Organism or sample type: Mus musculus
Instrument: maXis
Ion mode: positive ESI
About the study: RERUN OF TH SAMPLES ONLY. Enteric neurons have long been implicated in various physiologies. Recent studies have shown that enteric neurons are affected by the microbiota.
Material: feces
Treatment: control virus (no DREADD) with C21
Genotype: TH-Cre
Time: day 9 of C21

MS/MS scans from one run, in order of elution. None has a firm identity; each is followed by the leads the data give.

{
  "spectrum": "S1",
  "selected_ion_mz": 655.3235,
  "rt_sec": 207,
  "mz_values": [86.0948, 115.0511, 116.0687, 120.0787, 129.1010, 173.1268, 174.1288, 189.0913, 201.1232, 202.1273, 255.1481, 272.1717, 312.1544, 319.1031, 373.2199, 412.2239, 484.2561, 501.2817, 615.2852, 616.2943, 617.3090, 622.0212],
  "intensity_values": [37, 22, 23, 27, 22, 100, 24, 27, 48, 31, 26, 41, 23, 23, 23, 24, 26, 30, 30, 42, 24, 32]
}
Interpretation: By mass alone: 116.0687 C5H10NO2+, 86.0948 C5H12N+. Often a marker: 86.0948 (leucine or isoleucine immonium); isomers are possible. No formula scored well. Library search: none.

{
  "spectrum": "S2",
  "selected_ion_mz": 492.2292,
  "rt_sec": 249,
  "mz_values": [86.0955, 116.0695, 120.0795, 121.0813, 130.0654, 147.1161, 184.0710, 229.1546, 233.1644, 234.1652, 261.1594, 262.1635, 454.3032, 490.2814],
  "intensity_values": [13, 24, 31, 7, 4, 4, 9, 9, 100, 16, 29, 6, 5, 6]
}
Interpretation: By mass alone: 116.0695 C5H10NO2+, 86.0955 C5H12N+. No formula scored well. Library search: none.

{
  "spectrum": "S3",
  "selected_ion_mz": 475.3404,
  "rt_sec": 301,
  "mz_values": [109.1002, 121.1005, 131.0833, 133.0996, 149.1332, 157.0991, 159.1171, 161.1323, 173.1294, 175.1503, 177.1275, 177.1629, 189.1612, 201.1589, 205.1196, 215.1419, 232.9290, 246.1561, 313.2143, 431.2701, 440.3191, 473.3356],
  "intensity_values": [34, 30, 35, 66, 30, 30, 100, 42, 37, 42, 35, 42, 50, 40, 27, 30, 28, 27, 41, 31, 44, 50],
  "label": ["C8H13+", "C9H13+", "C10H11+", "C10H13+", "", "C12H13+", "", "C12H17+", "C13H17+", "", "C12H17O+", "C13H21+", "C14H21+", "", "C13H17O2+", "C15H19O+", "", "", "C21H29O2+", "", "", ""]
}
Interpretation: Best ion formula, uncertain: C29H47O5+.

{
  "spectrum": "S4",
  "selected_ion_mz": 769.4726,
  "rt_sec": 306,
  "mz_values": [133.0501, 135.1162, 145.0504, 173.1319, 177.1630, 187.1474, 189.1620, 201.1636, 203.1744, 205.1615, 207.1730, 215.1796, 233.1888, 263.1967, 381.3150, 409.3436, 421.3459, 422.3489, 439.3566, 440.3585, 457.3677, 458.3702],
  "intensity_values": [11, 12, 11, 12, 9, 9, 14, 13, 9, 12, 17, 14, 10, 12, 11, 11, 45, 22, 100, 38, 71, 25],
  "label": ["", "C10H15+", "", "C13H17+", "C13H21+", "C14H19+", "C14H21+", "C15H21+", "", "", "C14H23O+", "C16H23+", "C16H25O+", "C17H27O2+", "C27H41O+", "C29H45O+", "", "", "C30H47O2+", "", "C30H49O3+", ""]
}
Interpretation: C41H69O13+; most likely C41H68O13 as [M+H]+. No structure assigned. Likely class: Prenol lipids.

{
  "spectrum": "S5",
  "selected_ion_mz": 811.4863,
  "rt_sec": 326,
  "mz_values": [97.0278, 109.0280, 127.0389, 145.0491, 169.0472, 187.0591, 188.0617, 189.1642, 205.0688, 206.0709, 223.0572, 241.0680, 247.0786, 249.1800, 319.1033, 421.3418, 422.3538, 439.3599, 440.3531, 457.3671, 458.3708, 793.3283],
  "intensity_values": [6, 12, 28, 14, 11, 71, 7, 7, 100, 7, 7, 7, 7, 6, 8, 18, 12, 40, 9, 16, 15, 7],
  "label": ["C5H5O2+", "C6H5O2+", "C6H7O3+", "C6H9O4+", "C8H9O4+", "C8H11O5+", "", "", "C8H13O6+", "", "C11H11O5+", "C11H13O6+", "C10H15O7+", "C16H25O2+", "", "C30H45O+", "", "", "", "C30H49O3+", "", ""]
}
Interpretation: C43H71O14+; most likely C43H70O14 as [M+H]+. No structure assigned. This scan alone may not settle the call.

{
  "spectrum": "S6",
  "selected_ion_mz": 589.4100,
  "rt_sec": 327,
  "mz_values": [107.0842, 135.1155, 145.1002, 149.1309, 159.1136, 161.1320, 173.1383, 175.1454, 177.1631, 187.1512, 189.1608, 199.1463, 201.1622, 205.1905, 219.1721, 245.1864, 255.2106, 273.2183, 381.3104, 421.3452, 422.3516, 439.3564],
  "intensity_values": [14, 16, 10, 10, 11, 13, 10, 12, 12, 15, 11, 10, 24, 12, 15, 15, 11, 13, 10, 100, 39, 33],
  "label": ["C8H11+", "C10H15+", "C11H13+", "C11H17+", "", "C12H17+", "", "C13H19+", "C13H21+", "", "C14H21+", "C15H19+", "C15H21+", "", "C15H23O+", "C17H25O+", "C19H27+", "C19H29O+", "C27H41O+", "", "", "C30H47O2+"]
}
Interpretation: C35H57O7+; most likely C35H56O7 as [M+H]+. No structure assigned.
